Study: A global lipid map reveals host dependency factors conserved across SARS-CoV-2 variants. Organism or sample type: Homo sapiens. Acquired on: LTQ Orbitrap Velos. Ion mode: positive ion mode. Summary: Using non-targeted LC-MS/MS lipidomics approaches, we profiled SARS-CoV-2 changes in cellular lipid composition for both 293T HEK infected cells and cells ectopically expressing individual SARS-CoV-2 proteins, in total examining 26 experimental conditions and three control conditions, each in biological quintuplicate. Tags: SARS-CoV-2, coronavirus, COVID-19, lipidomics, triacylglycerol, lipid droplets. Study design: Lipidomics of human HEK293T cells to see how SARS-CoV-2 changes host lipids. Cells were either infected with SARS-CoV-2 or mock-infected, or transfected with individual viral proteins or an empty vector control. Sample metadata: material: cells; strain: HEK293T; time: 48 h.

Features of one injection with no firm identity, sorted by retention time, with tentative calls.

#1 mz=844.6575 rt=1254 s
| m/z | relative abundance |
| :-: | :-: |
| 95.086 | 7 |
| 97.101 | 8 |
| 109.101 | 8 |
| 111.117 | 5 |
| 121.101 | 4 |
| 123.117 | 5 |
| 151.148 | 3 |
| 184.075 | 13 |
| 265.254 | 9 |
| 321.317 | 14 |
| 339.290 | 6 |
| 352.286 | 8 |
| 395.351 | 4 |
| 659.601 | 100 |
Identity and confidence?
Low-mass fragments fit 109.101 C8H13+, 97.101 C7H13+, 95.086 C7H11+.

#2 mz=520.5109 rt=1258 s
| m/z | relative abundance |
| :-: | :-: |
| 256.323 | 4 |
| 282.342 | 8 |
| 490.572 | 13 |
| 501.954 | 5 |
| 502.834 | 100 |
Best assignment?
Ion formula C34H66NO2+; adduct and structure open. A better scan would help confirm this. Some main peaks are unassigned, so the spectrum may be mixed.

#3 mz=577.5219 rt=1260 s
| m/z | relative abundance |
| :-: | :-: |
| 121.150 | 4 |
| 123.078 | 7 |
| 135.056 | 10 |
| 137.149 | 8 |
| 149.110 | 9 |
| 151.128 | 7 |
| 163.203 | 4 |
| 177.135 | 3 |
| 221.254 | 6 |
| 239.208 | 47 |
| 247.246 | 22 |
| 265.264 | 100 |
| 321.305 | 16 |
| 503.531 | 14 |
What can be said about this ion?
Ion formula C37H69O4+; adduct and structure open. A better scan would help confirm this. Some main peaks are unassigned, so the spectrum may be mixed.

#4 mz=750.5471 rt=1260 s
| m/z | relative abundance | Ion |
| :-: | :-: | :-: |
| 184.051 | 2 |  |
| 184.074 | 100 | C5H15NO4P+ |
| 185.078 | 26 |  |
| 186.079 | 11 |  |
| 294.318 | 3 |  |
| 359.260 | 11 | C23H35O3+ |
| 392.295 | 4 |  |
Which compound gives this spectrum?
Ion formula probably C43H77NO7P+. Class: Glycerophospholipids.

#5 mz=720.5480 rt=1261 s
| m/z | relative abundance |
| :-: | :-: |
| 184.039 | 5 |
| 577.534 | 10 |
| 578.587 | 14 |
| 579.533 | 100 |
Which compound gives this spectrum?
Ion formula probably C39H77NO8P+. The selected precursor is its M+2 isotope peak.

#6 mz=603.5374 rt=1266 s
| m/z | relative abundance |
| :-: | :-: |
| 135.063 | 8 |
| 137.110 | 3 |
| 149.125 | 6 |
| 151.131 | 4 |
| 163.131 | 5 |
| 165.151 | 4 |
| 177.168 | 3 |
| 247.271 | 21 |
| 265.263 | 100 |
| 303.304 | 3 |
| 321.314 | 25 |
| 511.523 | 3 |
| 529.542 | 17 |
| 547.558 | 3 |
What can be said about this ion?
Ion formula C39H71O4+; adduct and structure open. A better scan would help confirm this. Some main peaks are unassigned, so the spectrum may be mixed.

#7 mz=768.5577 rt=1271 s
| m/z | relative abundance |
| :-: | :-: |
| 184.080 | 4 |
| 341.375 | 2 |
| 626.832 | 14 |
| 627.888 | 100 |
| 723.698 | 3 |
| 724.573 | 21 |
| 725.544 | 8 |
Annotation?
Ion formula probably C43H79NO8P+. Some main peaks are unassigned, so the spectrum may be mixed.

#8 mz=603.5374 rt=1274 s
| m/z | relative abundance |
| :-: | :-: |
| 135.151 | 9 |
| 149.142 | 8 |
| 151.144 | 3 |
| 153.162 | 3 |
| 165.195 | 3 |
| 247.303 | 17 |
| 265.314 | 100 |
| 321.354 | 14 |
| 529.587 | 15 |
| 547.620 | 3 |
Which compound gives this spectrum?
Ion formula probably C39H71O4+. Some main peaks are unassigned, so the spectrum may be mixed.

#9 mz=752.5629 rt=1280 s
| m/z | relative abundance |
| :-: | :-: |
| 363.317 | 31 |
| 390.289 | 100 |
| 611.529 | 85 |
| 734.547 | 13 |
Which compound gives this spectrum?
Ion formula probably C43H79NO7P+. A better scan would help confirm this.

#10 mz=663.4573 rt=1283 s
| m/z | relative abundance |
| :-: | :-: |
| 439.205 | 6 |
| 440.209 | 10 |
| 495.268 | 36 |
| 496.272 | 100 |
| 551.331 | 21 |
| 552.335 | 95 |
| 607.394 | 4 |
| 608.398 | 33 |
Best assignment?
Likely Tris(2,4-di-tert-butylphenyl)phosphate, CC(C)(C)c1ccc(OP(=O)(Oc2ccc(C(C)(C)C)cc2C(C)(C)C)Oc2ccc(C(C)(C)C)cc2C(C)(C)C)c(C(C)(C)C)c1 (C42H63O4P, [M+H]+).

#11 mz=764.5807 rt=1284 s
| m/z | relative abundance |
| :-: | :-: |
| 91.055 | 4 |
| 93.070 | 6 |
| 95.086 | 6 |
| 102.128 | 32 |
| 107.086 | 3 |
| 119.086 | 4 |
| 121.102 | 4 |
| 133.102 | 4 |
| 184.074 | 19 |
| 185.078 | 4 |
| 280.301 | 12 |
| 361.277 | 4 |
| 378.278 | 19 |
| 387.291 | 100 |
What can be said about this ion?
Low-mass fragments fit 102.128 C6H16N+, 95.086 C7H11+, 93.070 C7H9+.

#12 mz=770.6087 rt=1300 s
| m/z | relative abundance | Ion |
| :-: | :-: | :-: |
| 184.061 | 100 | C8H10NO4+ |
| 504.445 | 8 | C32H58NO3+ |
| 506.404 | 3 |  |
| 629.567 | 19 | C38H78O4P+ |
| 709.733 | 4 |  |
| 710.563 | 29 | C42H79O6P+• |
| 711.548 | 10 |  |
Which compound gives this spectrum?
Ion formula probably C44H85NO7P+. A better scan would help confirm this.

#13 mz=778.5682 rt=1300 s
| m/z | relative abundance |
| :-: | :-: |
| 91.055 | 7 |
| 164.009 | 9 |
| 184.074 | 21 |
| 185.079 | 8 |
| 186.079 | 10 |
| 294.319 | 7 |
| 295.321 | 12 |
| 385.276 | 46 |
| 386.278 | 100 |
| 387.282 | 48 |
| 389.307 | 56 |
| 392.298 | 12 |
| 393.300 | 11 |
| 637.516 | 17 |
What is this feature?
Low-mass fragments fit 91.055 C7H7+.

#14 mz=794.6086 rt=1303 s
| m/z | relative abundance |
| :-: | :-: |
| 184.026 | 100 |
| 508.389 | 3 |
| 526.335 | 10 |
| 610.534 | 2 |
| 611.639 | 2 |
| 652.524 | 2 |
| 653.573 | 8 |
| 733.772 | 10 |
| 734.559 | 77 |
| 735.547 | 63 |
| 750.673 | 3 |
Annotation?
Ion formula probably C46H85NO7P+.

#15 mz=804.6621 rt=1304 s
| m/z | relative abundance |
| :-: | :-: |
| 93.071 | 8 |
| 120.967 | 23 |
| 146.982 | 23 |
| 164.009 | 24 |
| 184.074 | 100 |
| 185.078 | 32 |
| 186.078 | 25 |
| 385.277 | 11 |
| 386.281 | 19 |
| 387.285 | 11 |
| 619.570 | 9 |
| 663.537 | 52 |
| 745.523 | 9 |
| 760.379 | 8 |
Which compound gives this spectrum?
Low-mass fragments fit 93.071 C7H9+.
